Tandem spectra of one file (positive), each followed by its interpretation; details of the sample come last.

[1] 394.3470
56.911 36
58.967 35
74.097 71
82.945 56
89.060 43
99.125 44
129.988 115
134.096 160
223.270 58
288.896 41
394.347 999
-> [M+H]+ of C28H43N; a weak lead is DODPA, CC(C)(C)CC(C)(C)c1ccc(Nc2ccc(C(C)(C)CC(C)(C)C)cc2)cc1 or something close to it. Observed at 719 s.

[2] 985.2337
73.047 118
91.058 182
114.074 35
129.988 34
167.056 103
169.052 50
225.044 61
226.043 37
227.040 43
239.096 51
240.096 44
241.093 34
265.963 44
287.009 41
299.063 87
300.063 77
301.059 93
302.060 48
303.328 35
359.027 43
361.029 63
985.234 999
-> No confident formula. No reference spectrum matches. Observed at 830 s.

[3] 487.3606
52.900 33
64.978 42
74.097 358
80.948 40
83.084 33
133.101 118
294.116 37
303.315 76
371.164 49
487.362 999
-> Low-mass fragments fit 133.101 C10H13+, 74.097 C4H12N+. No confident formula. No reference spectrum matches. Observed at 696 s.

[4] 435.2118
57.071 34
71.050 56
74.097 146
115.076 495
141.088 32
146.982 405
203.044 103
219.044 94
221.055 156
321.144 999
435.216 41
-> Ion C18H37NaO8P+, likely [M+Na]+ of C18H37O8P; structure open. Likely class: Organic phosphoric acids and derivatives. Confidence 0.96. Observed at 589 s.
Candidates for C18H37O8P [M+Na]+, with the chance of each: bis(2-butoxyethyl) 2-(4-oxobutoxy)ethyl phosphate, CCCCOCCOP(=O)(OCCOCCCC)OCCOCCCC=O, p=0.11 | CCCCOCCOP(=O)(OCCOCCCC)OCCOC(=O)CCC (in silico), p=0.08 | CCCCOCCOP(=O)(OCCOCCCC)OCCOC(=O)C(C)C (in silico), p=0.03 | none of these, p=0.78
Assigned peaks: 435.216 = C18H37NaO8P+ precursor | 221.055 = C6H15NaO5P+ | 203.044 = C6H13NaO4P+ | 146.982 = C2H5NaO4P+ | 115.076 = C6H11O2+ | 71.050 = C4H7O+

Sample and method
Source given for the study: environmental samples
Mass spectrometer: Q Exactive HF
Preparation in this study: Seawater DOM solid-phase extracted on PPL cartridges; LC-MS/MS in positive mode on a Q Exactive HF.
This injection: extract: PPL solid-phase extraction; setting: incubation experiment E1; method: LC-MS/MS positive mode, Q Exactive HF; material: seawater dissolved organic matter
Project: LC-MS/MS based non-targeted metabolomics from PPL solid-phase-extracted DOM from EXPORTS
Tags: DOM, LC-MS/MS
MassIVE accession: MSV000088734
